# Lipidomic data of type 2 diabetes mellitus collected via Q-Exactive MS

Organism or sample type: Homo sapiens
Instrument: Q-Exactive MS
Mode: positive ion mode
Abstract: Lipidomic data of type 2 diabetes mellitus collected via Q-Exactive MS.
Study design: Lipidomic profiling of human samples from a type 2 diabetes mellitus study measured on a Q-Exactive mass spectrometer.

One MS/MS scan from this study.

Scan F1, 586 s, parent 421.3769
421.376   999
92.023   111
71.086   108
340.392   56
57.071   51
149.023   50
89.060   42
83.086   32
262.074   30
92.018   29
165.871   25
Small ions: 149.023 C8H5O3+, 89.060 C4H9O2+, 83.086 C6H11+, 71.086 C5H11+.
